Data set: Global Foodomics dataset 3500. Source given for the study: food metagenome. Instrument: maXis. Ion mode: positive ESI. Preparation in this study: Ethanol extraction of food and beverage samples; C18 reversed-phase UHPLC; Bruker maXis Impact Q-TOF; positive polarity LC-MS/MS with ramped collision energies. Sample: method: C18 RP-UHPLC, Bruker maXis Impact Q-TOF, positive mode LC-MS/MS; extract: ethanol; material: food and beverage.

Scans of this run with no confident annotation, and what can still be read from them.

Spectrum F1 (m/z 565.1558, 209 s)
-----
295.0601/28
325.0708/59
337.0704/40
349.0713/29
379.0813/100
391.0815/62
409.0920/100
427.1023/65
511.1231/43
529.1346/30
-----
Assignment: Composition C26H29O14+; not identified further. Class: Flavonoids.
Peak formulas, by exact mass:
  295.0601: C17H11O5+
  325.0708: C18H13O6+
  337.0704: C19H13O6+
  427.1023: C22H19O9+
  511.1231: C26H23O11+ (3 H2O lost)
  529.1346: C26H25O12+ (2 H2O lost)

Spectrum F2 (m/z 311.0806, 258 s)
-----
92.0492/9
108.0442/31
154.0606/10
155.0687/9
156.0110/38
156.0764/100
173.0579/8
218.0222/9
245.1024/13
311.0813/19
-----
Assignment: [M+H]+ of C12H14N4O4S, probably Sulfadimethoxine, COc1cc(NS(=O)(=O)c2ccc(N)cc2)nc(OC)n1. Class: Benzene and substituted derivatives.
Candidates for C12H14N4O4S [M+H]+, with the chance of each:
  Sulfadimethoxine, COc1cc(NS(=O)(=O)c2ccc(N)cc2)nc(OC)n1 (0.79)
  sulphamoprine, COc1cc(OC)nc(NS(=O)(=O)c2ccc(N)cc2)n1 (0.09)
  Sulfadoxine, COc1ncnc(NS(=O)(=O)c2ccc(N)cc2)c1OC (0.05)
  none of these (0.07)
Peak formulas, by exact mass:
  92.0492: C6H6N+ (*c1ccc(N)cc1)
  108.0442: C6H6NO+
  154.0606: C6H8N3O2+ (*Nc1cc(OC)nc(OC)n1)
  156.0110: C6H6NO2S+ (*S(=O)(=O)c1ccc(N)cc1)
  156.0764: C6H10N3O2+ (*Nc1cc(OC)nc(OC)n1)
  218.0222: C6H8N3O4S+ (*S(=O)(=O)Nc1cc(OC)nc(OC)n1)
  245.1024: C12H13N4O2+ (H2O2S lost)
  311.0813: C12H15N4O4S+ precursor

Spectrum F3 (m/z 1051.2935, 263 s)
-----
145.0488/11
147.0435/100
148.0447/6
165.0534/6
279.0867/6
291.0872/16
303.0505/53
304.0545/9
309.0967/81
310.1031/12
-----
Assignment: Likely formula C47H54O27 ([M+H]+, ion C47H55O27+). Class: Flavonoids.
Candidates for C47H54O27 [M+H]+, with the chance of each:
  Camelliquercetiside A, CC1OC(OCC2OC(Oc3c(-c4ccc(O)c(O)c4)oc4cc(O)cc(O)c4c3=O)C(OC(=O)C=Cc3ccc(O)cc3)C(OC3OCC(O)C(O)C3O)C2O)C(O)C(OC2OC(CO)C(O)C(O)C2O)C1O (0.11)
  none of these (0.89)
Peak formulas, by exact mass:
  145.0488: C6H9O4+
  147.0435: C9H7O2+
  165.0534: C9H9O3+
  279.0867: C14H15O6+
  291.0872: C15H15O6+
  303.0505: C15H11O7+
  309.0967: C15H17O7+
  310.1031: C15H18O7+•

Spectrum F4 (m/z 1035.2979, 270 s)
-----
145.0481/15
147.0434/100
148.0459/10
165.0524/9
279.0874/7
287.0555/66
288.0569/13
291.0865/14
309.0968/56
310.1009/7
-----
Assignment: [M+H]+ of C47H54O26; a weak lead is CC1OC(OCC2OC(Oc3c(-c4ccc(O)cc4)oc4cc(O)cc(O)c4c3=O)C(OC(=O)C=Cc3ccc(O)cc3)C(OC3OCC(O)C(O)C3O)C2O)C(O)C(OC2OC(CO)C(O)C(O)C2O)C1O or something close to it. Class: Flavonoids.
Candidates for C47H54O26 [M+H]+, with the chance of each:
  CC1OC(OCC2OC(Oc3c(-c4ccc(O)cc4)oc4cc(O)cc(O)c4c3=O)C(OC(=O)C=Cc3ccc(O)cc3)C(OC3OCC(O)C(O)C3O)C2O)C(O)C(OC2OC(CO)C(O)C(O)C2O)C1O (0.40)
  CC1OC(OCC2OC(Oc3c(-c4ccc(O)cc4)oc4cc(O)cc(O)c4c3=O)C(OC(=O)C=Cc3ccc(O)cc3)C(OC3OC(CO)C(O)C(O)C3O)C2O)C(O)C(OC2OCC(O)C(O)C2O)C1O (in silico) (0.04)
  none of these (0.56)
Peak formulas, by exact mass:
  145.0481: C6H9O4+
  147.0434: C9H7O2+
  279.0874: C14H15O6+
  287.0555: C15H11O6+
  291.0865: C15H15O6+
  309.0968: C15H17O7+

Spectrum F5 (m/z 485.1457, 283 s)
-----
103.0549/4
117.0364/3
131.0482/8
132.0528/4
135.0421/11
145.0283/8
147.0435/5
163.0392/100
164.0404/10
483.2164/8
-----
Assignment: [M+H]+ of C25H24O10; a weak lead is O=C(C=Cc1ccccc1)OC1CC(O)(C(=O)O)CC(OC(=O)C=Cc2ccc(O)c(O)c2)C1O or something close to it. Class: Organooxygen compounds.
Candidates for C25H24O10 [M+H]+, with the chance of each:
  O=C(C=Cc1ccccc1)OC1CC(O)(C(=O)O)CC(OC(=O)C=Cc2ccc(O)c(O)c2)C1O (0.36)
  O=C(C=Cc1ccc(O)c(O)c1)OC1CC(O)(C(=O)O)CC(O)C1OC(=O)C=Cc1ccccc1 (in silico) (0.06)
  O=C(C=Cc1ccccc1)OC1CC(O)(C(=O)O)CC(O)C1OC(=O)C=Cc1ccc(O)c(O)c1 (in silico) (0.06)
  none of these (0.52)
Peak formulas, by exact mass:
  103.0549: C8H7+
  131.0482: C9H7O+
  145.0283: C9H5O2+
  147.0435: C9H7O2+
  163.0392: C9H7O3+

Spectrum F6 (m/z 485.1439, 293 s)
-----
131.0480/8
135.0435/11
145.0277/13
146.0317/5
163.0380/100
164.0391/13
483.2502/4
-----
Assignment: [M+H]+ of C25H24O10; a weak lead is O=C(C=Cc1ccccc1)OC1CC(O)(C(=O)O)CC(OC(=O)C=Cc2ccc(O)c(O)c2)C1O or something close to it. Class: Organooxygen compounds.
Candidates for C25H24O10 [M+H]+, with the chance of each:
  O=C(C=Cc1ccccc1)OC1CC(O)(C(=O)O)CC(OC(=O)C=Cc2ccc(O)c(O)c2)C1O (0.36)
  O=C(C=Cc1ccc(O)c(O)c1)OC1CC(O)(C(=O)O)CC(O)C1OC(=O)C=Cc1ccccc1 (in silico) (0.06)
  O=C(C=Cc1ccccc1)OC1CC(O)(C(=O)O)CC(O)C1OC(=O)C=Cc1ccc(O)c(O)c1 (in silico) (0.06)
  none of these (0.52)
Peak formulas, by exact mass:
  131.0480: C9H7O+
  135.0435: C8H7O2+
  145.0277: C9H5O2+
  163.0380: C9H7O3+

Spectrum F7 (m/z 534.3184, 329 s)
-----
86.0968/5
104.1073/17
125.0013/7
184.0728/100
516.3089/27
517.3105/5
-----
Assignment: Tentatively the lipid LPC 18:3;O (C26H48NO8P, [M+H]+).
Peak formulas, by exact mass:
  86.0968: C5H12N+
  104.1073: C5H14NO+
  184.0728: C5H15NO4P+
  516.3089: C26H47NO7P+ (H2O lost)

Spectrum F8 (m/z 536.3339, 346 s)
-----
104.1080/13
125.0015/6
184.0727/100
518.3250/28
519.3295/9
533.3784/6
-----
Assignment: Tentatively the lipid LPC 18:2;O (C26H50NO8P, [M+H]+).
Peak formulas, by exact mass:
  184.0727: C5H15NO4P+
  518.3250: C26H49NO7P+ (H2O lost)

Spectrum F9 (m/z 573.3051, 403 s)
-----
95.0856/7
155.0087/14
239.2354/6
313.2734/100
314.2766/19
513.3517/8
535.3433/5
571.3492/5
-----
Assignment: Likely the lipid LPI 16:0 (C25H49O12P, [M+H]+).
Peak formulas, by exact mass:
  95.0856: C7H11+
  155.0087: C3H8O5P+
  239.2354: C16H31O+
  313.2734: C19H37O3+

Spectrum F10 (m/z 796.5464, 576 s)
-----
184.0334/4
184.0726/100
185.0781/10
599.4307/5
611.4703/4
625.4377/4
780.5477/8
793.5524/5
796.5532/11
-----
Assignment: Likely formula C44H78NO9P ([M+H]+, ion C44H79NO9P+). Class: Glycerophospholipids.
Peak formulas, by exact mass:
  184.0726: C5H15NO4P+
  796.5532: C44H79NO9P+ precursor

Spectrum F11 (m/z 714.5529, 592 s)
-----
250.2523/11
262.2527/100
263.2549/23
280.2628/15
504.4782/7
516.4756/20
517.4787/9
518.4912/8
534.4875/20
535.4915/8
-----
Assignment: Tentatively the lipid HexCer 34:2;O3 (C40H75NO9, [M+H]+).
Peak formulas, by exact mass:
  250.2523: C17H32N+
  262.2527: C18H32N+
  280.2628: C18H34NO+
  504.4782: C33H62NO2+
  516.4756: C34H62NO2+
  518.4912: C34H64NO2+
  534.4875: C34H64NO3+

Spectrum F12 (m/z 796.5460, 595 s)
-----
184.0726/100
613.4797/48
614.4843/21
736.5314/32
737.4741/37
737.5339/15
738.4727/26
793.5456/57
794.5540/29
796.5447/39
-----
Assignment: Ion formula probably C42H80NNaO9P+.
Peak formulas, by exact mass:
  737.4741: C39H71NaO9P+ (C3H9N lost)
  738.4727: C39H72NaO9P+•
  796.5447: C42H80NNaO9P+ precursor

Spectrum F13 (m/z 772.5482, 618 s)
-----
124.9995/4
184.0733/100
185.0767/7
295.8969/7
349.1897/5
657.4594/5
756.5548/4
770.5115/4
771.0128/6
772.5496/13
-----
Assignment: Likely the lipid PC 34:3;O (C42H78NO9P, [M+H]+).
Peak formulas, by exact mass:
  124.9995: C2H6O4P+
  184.0733: C5H15NO4P+
  349.1897: C20H30O3P+
  657.4594: C40H66O5P+
  772.5496: C42H79NO9P+ precursor

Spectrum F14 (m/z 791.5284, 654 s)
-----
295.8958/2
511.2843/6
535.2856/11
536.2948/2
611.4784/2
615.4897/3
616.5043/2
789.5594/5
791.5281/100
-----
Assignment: Ion formula probably C42H77N2NaO8P+. This ion alone may not settle the call.

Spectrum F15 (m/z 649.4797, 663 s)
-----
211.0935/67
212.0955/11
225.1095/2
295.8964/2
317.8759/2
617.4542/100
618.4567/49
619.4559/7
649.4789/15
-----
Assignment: Likely formula C40H66O5 ([M+Na]+, ion C40H66NaO5+). Class: Prenol lipids.
Peak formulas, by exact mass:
  211.0935: C9H16NaO4+
  617.4542: C39H62NaO4+ (CH4O lost)
  649.4789: C40H66NaO5+ precursor

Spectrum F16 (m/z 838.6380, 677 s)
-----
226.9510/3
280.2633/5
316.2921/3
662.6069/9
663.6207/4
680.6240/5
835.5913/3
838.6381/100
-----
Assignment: Tentatively the lipid HexCer 40:1;O4 (C46H89NO10, [M+Na]+). This ion alone may not settle the call.
Peak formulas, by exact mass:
  280.2633: C18H34NO+
  663.6207: C41H84NaO4+
  680.6240: C44H83NNaO2+
  838.6381: C46H89NNaO10+ precursor

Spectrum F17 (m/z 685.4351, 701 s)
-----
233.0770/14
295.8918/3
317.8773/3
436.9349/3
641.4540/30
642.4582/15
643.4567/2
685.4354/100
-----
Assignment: Ion formula probably C42H63NaO4P+. This ion alone may not settle the call.

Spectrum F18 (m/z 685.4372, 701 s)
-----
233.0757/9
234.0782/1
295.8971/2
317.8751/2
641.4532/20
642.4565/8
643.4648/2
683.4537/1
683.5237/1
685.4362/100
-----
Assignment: Ion formula probably C42H63NaO4P+. This ion alone may not settle the call.

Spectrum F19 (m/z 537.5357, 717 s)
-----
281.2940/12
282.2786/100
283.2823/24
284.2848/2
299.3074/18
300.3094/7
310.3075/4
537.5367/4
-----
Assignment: [M+H]+ of C34H68N2O2; a weak lead is N-[2-(hexadecanoylamino)ethyl]hexadecanamide, CCCCCCCCCCCCCCCC(=O)NCCNC(=O)CCCCCCCCCCCCCCC or something close to it. Class: Fatty Acyls.
Candidates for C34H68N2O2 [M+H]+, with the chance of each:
  N-[2-(hexadecanoylamino)ethyl]hexadecanamide, CCCCCCCCCCCCCCCC(=O)NCCNC(=O)CCCCCCCCCCCCCCC (0.68)
  none of these (0.32)
Peak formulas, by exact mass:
  281.2940: C18H37N2+
  282.2786: C18H36NO+
  537.5367: C34H69N2O2+ precursor

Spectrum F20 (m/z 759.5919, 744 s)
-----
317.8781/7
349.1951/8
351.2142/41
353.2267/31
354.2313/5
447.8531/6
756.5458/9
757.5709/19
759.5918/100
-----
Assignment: Formula candidates: C43H84O8P+ (score 0.30, explains 72%); C50H79O5+ (score 0.10, explains 72%). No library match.

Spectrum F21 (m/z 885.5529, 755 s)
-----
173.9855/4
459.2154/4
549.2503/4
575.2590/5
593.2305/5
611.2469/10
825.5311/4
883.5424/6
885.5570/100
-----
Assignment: Ion formula probably C55H73N4O6+. This scan alone may not settle the call.

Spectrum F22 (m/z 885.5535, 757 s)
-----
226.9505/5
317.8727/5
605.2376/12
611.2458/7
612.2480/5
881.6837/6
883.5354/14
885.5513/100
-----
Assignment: Ion formula probably C55H73N4O6+. This scan alone may not settle the call.

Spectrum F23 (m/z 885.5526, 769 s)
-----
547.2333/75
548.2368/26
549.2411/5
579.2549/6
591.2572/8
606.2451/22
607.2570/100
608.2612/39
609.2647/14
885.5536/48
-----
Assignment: Likely formula C55H72N4O6 ([M+H]+, ion C55H73N4O6+). Class: Tetrapyrroles and derivatives.
Candidates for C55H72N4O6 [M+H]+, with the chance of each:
  C=CC1=C(C)C2=NC1=CC1=NC(=C(CC)C1=CO)C=c1[nH]c3c(c1C)C(=O)C(C(=O)OC)C=3C1=NC(=C2)C(C)C1CCC(=O)OCC=C(C)CCCC(C)CCCC(C)CCCC(C)C (0.30)
  C=CC1=C(C)C2=NC1=CC1=NC(=CC3=NC4=C(C5=NC(=C2)C(C)C5CCC(=O)OCC=C(C)CCCC(C)CCCC(C)CCCC(C)C)C(O)(C(=O)OC)C(=O)C4=C3C)C(CC)=C1C (0.07)
  C=CC1=C2C=C3N=C(C=c4[nH]c5c(c4C)C(=O)C(C(=O)OC)C=5C4=NC(=CC(=N2)C1=CO)C(C)C4CCC(=O)OCC=C(C)CCCC(C)CCCC(C)CCCC(C)C)C(CC)=C3C (0.04)
  none of these (0.59)
Peak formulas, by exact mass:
  547.2333: C33H31N4O4+
  579.2549: C34H35N4O5+
  591.2572: C35H35N4O5+
  606.2451: C35H34N4O6+•
  607.2570: C35H35N4O6+
  885.5536: C55H73N4O6+ precursor

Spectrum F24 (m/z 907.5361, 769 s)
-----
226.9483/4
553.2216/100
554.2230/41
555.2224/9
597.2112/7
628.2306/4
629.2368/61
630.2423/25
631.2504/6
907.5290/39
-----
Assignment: Ion formula probably C55H72N4NaO6+.
Candidates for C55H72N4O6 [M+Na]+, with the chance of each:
  Pheophytin-b, C=Cc1c(C)c2cc3nc(c4c5[nH]c(cc6nc(cc1[nH]2)C(C=O)=C6CC)c(C)c5C(=O)C4C(=O)OC)C(CCC(=O)OCC=C(C)CCCC(C)CCCC(C)CCCC(C)C)C3C (0.12)
  none of these (0.88)
Peak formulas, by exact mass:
  597.2112: C34H30N4NaO5+
  907.5290: C55H72N4NaO6+ precursor

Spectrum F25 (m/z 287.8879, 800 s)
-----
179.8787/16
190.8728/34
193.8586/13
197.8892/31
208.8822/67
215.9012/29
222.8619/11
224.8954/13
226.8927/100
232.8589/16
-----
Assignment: Likely inorganic or metal-containing ion.
